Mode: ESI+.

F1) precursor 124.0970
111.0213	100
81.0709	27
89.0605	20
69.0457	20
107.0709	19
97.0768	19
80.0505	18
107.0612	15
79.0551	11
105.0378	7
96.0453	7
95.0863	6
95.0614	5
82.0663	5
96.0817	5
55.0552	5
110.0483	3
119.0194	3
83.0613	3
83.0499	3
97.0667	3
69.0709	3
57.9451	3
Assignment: By mass alone: 107.0709 C4H11O3+. Elutes at 2.1 min.

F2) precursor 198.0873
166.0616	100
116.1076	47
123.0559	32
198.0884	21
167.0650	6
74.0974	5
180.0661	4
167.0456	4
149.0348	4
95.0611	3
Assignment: By mass alone: 123.0559 C6H7N2O+. Elutes at 2.5 min.

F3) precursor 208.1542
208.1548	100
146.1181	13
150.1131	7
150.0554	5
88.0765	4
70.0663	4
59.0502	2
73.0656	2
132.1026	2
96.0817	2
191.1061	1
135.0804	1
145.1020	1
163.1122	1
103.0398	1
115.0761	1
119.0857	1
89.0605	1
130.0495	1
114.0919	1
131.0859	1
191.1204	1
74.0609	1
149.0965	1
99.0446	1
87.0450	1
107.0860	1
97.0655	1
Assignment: By mass alone: 150.1131 C6H16NO3+, 146.1181 C7H16NO2+, 132.1026 C6H14NO2+, 89.0605 C4H9O2+, 88.0765 C4H10NO+, 74.0609 C3H8NO+, 73.0656 C4H9O+. Elutes at 2.2 min.

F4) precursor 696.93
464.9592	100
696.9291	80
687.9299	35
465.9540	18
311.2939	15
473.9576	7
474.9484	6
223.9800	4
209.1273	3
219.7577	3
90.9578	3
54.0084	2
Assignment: Reads as inorganic or metal-containing ion. Elutes at 2.2 min.

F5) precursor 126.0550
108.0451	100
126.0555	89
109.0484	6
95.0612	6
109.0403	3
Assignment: By mass alone: 108.0451 C6H6NO+. Elutes at 2.5 min.

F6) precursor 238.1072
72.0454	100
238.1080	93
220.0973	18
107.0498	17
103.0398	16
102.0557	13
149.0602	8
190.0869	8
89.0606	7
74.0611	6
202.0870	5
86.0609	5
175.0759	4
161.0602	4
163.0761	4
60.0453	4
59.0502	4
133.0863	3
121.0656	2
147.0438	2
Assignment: By mass alone: 107.0498 C7H7O+, 103.0398 C4H7O3+, 102.0557 C4H8NO2+, 89.0606 C4H9O2+. Elutes at 2.6 min.

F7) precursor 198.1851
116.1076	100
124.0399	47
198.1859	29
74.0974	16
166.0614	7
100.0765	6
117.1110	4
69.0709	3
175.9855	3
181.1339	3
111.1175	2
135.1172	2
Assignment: By mass alone: 116.1076 C6H14NO+, 100.0765 C5H10NO+. Elutes at 2.2 min.

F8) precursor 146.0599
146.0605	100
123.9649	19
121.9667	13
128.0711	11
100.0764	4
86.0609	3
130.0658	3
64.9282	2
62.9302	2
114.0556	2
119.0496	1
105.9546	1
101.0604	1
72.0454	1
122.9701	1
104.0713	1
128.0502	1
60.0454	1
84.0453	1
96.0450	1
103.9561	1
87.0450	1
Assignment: By mass alone: 130.0658 C9H8N+, 101.0604 C5H9O2+. Often a marker: 130.0658 (indole methylene); isomers are possible. Elutes at 2.5 min.

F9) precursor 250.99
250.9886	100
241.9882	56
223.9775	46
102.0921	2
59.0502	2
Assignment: Reads as inorganic or metal-containing ion. Elutes at 2.4 min.

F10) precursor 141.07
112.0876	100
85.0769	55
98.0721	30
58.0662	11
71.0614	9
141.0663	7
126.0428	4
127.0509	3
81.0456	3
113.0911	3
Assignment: Unassigned. Elutes at 2.2 min.

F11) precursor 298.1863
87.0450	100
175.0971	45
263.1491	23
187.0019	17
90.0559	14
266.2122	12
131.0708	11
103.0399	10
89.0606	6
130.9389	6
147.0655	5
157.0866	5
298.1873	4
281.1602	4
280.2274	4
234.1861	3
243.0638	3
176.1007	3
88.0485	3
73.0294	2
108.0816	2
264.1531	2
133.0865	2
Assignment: By mass alone: 90.0559 C3H8NO2+, 89.0606 C4H9O2+, 87.0450 C4H7O2+. Elutes at 2.1 min.

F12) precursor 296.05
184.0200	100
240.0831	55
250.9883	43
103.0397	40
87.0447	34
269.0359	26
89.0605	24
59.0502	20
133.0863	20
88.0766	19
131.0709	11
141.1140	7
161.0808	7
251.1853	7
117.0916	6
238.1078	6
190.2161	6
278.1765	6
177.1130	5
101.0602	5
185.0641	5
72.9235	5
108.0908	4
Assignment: By mass alone: 103.0397 C4H7O3+, 89.0605 C4H9O2+, 88.0766 C4H10NO+, 87.0447 C4H7O2+. Often a marker: 89.0605 (polyethylene glycol unit); isomers are possible. Elutes at 2.2 min.

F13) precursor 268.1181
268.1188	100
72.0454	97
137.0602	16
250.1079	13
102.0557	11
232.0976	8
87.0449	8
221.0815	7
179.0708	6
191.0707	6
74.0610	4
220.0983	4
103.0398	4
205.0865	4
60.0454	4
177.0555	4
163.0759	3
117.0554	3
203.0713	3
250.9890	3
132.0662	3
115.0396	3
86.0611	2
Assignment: By mass alone: 102.0557 C4H8NO2+, 87.0449 C4H7O2+. Elutes at 2.4 min.

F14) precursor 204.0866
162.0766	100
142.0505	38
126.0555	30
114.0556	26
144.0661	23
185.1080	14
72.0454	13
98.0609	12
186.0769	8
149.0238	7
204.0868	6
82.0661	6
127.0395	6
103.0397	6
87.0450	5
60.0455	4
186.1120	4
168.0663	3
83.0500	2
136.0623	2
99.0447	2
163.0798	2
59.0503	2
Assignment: By mass alone: 144.0661 C6H10NO3+, 142.0505 C6H8NO3+, 127.0395 C6H7O3+, 126.0555 C6H8NO2+, 114.0556 C5H8NO2+, 103.0397 C4H7O3+, 98.0609 C5H8NO+, 82.0661 C5H8N+. Elutes at 2.4 min.

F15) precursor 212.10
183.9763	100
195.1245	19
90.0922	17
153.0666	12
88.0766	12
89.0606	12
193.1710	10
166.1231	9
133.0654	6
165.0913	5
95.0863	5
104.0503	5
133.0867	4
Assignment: By mass alone: 166.1231 C10H16NO+, 90.0922 C4H12NO+, 89.0606 C4H9O2+, 88.0766 C4H10NO+. Elutes at 2.2 min.

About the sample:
Organism or sample type: Avena barbata
Mass spectrometer: Q Exactive
Preparation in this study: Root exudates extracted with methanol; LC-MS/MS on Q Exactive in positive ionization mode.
Time: 12 weeks
Method: positive mode, MS/MS, Q Exactive
Setting: hydroponic culture
Extract: methanol
Material: root exudate
Dataset: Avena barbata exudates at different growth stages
